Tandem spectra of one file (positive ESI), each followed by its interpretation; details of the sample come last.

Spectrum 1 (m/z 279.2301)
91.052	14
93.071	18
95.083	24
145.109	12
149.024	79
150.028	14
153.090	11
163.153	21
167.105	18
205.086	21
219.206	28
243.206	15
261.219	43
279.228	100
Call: Losses from the precursor: H2O to 261.219. No confident formula. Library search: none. Retention time: 379 s.

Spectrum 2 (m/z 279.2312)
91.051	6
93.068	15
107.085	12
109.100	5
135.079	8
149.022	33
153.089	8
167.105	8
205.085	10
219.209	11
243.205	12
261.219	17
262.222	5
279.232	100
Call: Ion formula C18H31O2+; adduct and structure open. Retention time: 380 s.

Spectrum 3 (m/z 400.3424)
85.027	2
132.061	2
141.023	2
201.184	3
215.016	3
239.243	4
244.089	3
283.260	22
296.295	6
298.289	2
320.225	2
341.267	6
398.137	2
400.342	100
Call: Ion formula probably C23H46NO4+. Retention time: 380 s.

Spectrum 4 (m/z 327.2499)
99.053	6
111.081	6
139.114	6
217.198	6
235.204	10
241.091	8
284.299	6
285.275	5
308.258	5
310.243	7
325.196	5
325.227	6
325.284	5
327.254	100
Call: Ion formula C19H35O4+; adduct and structure open. This scan alone may not settle the call. Retention time: 381 s.

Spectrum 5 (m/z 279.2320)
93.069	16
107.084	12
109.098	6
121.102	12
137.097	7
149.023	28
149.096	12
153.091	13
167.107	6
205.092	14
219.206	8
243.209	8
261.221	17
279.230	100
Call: Ion formula C18H31O2+; adduct and structure open. Retention time: 382 s.

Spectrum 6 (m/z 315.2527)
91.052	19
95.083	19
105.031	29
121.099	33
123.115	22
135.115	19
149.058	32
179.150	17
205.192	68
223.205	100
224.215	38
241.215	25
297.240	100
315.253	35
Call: Ion formula C18H35O4+; adduct and structure open. This scan alone may not settle the call. Retention time: 382 s.

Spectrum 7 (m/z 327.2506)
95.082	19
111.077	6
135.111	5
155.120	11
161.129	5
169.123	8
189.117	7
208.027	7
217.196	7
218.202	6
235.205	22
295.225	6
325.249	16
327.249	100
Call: Losses from the precursor: CH4O to 295.225. Low-mass fragments fit 135.111 C5H15N2O2+. No confident formula. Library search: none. Retention time: 382 s.

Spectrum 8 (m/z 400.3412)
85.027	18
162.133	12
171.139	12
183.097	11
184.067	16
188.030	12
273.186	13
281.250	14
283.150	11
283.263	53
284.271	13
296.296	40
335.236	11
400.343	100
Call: Ion formula C23H46NO4+; adduct and structure open. Retention time: 382 s.

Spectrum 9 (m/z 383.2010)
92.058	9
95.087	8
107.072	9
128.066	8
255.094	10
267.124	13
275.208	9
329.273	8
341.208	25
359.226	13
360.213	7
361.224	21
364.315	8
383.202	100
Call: Ion formula probably C18H32NaO7+. This scan alone may not settle the call. Retention time: 382 s.

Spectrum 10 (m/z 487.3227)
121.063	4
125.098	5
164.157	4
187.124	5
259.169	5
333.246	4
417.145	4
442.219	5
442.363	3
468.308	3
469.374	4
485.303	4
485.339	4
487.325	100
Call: Ion formula probably C24H48NaO8+. Another ion of the same compound would help confirm this. Retention time: 382 s.

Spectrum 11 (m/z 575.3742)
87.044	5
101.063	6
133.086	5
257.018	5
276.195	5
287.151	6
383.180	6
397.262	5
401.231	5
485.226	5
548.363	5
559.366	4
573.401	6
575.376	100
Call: Ion formula C28H56NaO10+; adduct and structure open. Another ion of the same compound would help confirm this. Retention time: 383 s.

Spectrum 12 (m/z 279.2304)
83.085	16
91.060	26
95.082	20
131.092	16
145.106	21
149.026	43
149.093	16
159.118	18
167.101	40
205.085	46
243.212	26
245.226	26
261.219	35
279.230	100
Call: Ion formula probably C18H31O2+. Much of the strong signal is not assigned to this ion. Retention time: 383 s.

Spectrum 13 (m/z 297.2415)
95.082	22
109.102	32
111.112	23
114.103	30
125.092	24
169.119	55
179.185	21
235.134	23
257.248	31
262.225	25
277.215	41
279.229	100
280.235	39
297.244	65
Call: Ion formula probably C18H33O3+. Much of the strong signal is not assigned to this ion. Retention time: 383 s.

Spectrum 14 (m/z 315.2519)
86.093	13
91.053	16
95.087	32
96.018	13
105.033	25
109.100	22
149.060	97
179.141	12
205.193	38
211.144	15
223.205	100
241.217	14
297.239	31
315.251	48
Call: A weak lead: MG 15:1, C18H34O4, [M+H]+. Retention time: 385 s.
Fragment ions: 91.053 C7H7+ | 105.033 C7H5O+ | 109.100 C8H13+ | 205.193 C15H25+ (C3H10O4 lost) | 223.205 C15H27O+ (C3H8O3 lost) | 241.217 C15H29O2+ (C3H6O2 lost) | 315.251 C18H35O4+ precursor

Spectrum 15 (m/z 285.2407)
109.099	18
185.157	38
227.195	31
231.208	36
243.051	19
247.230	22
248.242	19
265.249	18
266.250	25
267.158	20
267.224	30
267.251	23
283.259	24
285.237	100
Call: Losses from the precursor: 3 H2O to 231.208. No confident formula. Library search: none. Retention time: 385 s.

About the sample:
Organism or sample type: Homo sapiens
Acquired on: maXis
Preparation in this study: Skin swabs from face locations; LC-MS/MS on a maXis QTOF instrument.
Sample metadata: treatment: Colgate facial cleanser; material: facial skin swab; time: day 1, 4 hours after first use
Project: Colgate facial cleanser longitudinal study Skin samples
Tags: Facial cleanser, skin, temporal
